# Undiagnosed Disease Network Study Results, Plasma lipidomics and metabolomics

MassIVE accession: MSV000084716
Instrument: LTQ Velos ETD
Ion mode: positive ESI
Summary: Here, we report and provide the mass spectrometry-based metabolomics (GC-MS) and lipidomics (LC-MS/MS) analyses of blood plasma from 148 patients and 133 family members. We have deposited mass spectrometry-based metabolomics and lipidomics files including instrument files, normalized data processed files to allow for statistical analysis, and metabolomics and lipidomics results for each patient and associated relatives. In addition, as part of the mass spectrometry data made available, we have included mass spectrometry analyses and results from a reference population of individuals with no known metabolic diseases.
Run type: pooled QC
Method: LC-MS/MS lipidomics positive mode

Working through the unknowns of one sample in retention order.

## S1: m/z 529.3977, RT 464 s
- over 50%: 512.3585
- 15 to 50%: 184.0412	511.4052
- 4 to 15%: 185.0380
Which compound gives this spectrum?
Best ion formula, uncertain: C32H53N2O4+. This scan alone may not settle the call.

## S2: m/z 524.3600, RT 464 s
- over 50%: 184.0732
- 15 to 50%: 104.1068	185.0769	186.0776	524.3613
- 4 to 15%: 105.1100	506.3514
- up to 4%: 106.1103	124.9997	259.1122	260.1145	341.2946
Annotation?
Ion formula C26H53NO7P+; adduct and structure open. Likely class: Glycerophospholipids. What was isolated is the M+2 isotope of that ion. Estimated probability 0.93.

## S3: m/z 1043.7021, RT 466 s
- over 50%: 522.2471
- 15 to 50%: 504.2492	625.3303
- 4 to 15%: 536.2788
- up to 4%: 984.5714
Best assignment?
Ion formula C52H105N2O14P2+; adduct and structure open. This scan alone may not settle the call. Much of the strong signal is not assigned to this ion.

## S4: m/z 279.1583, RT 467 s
- over 50%: 149.0232 [C8H5O3+ loss of C8H18O]
- up to 4%: 95.0850	109.0795	109.1010	123.1165	137.1323	143.1413	246.2241	261.2194	279.1601 [precursor]
Identity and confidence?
Tentatively Dibutyl phthalate, CCCCOC(=O)c1ccccc1C(=O)OCCCC or a related isomer (C16H22O4, [M+H]+). Likely class: Benzene and substituted derivatives. Estimated probability 0.52.
Candidates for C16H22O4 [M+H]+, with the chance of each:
  Dibutyl phthalate, CCCCOC(=O)c1ccccc1C(=O)OCCCC 0.52
  Diisobutyl phthalate, CC(C)COC(=O)c1ccccc1C(=O)OCC(C)C 0.07
  MEHP, CCCCC(CC)COC(=O)c1ccccc1C(=O)O 0.05
  something else 0.36

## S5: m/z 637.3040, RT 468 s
- over 50%: 581.2432 [C29H43O8P2+ loss of C4H8]
- 15 to 50%: 393.0868 [C15H23O8P2+]	525.1805 [C25H35O8P2+ loss of C8H16]
- 4 to 15%: 337.0240 [C11H15O8P2+]	582.2479	637.3062 [precursor]
- up to 4%: 147.1169	239.0468	295.1096	469.1178	526.1840
Annotation?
Best ion formula, uncertain: C33H51O8P2+. Another ion of the same compound would help confirm this. Estimated probability 0.68.

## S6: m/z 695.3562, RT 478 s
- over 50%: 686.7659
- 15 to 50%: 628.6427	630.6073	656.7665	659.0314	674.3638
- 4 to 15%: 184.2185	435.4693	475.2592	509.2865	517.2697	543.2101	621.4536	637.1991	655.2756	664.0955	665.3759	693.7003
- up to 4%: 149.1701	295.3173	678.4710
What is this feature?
Best ion formula, uncertain: C35H57N2O8P2+. Another ion of the same compound would help confirm this. Much of the strong signal is not assigned to this ion.

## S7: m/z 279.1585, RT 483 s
- over 50%: 149.0233 [C8H5O3+ loss of C8H18O]
- 4 to 15%: 95.0854 [C7H11+ loss of C9H12O4]	109.1013 [C8H13+ loss of C8H10O4]
- up to 4%: 123.1164	135.1176	137.1318	149.1344	173.1336	230.9991	261.2222	279.1581 [precursor]
Annotation?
Tentatively Dibutyl phthalate, CCCCOC(=O)c1ccccc1C(=O)OCCCC or a related isomer (C16H22O4, [M+H]+). Likely class: Benzene and substituted derivatives. Estimated probability 0.52.
Candidates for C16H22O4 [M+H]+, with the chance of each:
  Dibutyl phthalate, CCCCOC(=O)c1ccccc1C(=O)OCCCC 0.52
  Diisobutyl phthalate, CC(C)COC(=O)c1ccccc1C(=O)OCC(C)C 0.07
  MEHP, CCCCC(CC)COC(=O)c1ccccc1C(=O)O 0.05
  something else 0.36

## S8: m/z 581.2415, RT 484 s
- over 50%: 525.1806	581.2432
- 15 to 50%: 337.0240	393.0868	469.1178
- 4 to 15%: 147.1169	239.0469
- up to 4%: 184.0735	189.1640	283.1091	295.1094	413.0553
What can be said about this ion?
Neutral losses: C4H8 to 525.1806. Small ions: 147.1169 C11H15+. No confident formula. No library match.

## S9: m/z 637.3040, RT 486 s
- over 50%: 581.2427 [C29H43O8P2+ loss of C4H8]
- 15 to 50%: 525.1799 [C25H35O8P2+ loss of C8H16]
- 4 to 15%: 337.0235 [C11H15O8P2+]	393.0863 [C15H23O8P2+]	637.3057 [precursor]
- up to 4%: 239.0468	295.1099	469.1173
What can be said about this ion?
Best ion formula, uncertain: C33H51O8P2+. Another ion of the same compound would help confirm this. Estimated probability 0.72.

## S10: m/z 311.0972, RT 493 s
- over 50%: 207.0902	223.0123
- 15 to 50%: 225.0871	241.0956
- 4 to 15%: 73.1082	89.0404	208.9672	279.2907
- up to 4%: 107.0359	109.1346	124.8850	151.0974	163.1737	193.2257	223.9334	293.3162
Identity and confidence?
Reads as siloxane background ion. This scan alone may not settle the call. Estimated probability 0.93.

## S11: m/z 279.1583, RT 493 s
- over 50%: 149.0232 [C8H5O3+ loss of C8H18O]
- 4 to 15%: 95.0855 [C7H11+ loss of C9H12O4]
- up to 4%: 104.0241	109.1012	110.9705	123.1170	124.8349	135.1163	137.1321	177.8230	191.0249	209.1540	253.0349	261.2215	265.9770
Which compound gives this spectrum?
Tentatively Dibutyl phthalate, CCCCOC(=O)c1ccccc1C(=O)OCCCC or a related isomer (C16H22O4, [M+H]+). Likely class: Benzene and substituted derivatives. Estimated probability 0.51.
Candidates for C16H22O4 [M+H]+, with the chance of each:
  Dibutyl phthalate, CCCCOC(=O)c1ccccc1C(=O)OCCCC 0.51
  Diisobutyl phthalate, CC(C)COC(=O)c1ccccc1C(=O)OCC(C)C 0.07
  MEHP, CCCCC(CC)COC(=O)c1ccccc1C(=O)O 0.05
  something else 0.37

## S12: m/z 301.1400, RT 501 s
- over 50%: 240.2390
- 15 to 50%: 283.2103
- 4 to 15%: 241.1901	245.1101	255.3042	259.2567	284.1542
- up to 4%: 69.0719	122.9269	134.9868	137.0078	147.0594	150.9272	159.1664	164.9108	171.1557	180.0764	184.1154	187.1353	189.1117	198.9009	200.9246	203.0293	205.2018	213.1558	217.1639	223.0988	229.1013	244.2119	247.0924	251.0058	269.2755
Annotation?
Ion formula C16H22NaO4+; adduct and structure open. Another ion of the same compound would help confirm this.

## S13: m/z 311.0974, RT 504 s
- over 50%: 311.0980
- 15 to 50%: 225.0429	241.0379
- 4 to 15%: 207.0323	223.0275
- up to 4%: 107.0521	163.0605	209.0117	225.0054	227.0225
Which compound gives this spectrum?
Reads as siloxane background ion. Estimated probability 0.95.

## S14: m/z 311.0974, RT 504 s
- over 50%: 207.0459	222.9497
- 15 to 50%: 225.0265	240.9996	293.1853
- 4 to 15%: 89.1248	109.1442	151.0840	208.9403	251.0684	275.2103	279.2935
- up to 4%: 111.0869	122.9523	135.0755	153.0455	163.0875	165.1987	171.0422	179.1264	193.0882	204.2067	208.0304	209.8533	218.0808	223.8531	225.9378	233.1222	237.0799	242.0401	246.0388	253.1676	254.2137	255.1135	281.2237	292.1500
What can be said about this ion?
Reads as siloxane background ion. This scan alone may not settle the call. Estimated probability 0.93.

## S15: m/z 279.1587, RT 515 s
- over 50%: 149.0234 [C8H5O3+ loss of C8H18O]
- 4 to 15%: 109.1010 [C8H13+ loss of C8H10O4]
- up to 4%: 95.0855	123.1163	137.1323	151.1479	209.1531	274.6969
What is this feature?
Tentatively Dibutyl phthalate, CCCCOC(=O)c1ccccc1C(=O)OCCCC or a related isomer (C16H22O4, [M+H]+). Likely class: Benzene and substituted derivatives. Estimated probability 0.52.
Candidates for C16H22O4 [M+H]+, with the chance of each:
  Dibutyl phthalate, CCCCOC(=O)c1ccccc1C(=O)OCCCC 0.52
  Diisobutyl phthalate, CC(C)COC(=O)c1ccccc1C(=O)OCC(C)C 0.07
  MEHP, CCCCC(CC)COC(=O)c1ccccc1C(=O)O 0.05
  something else 0.36

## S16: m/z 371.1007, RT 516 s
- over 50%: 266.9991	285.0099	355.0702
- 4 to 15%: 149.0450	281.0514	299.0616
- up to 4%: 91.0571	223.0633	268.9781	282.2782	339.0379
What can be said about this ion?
Reads as siloxane background ion. This scan alone may not settle the call. Estimated probability 0.93.
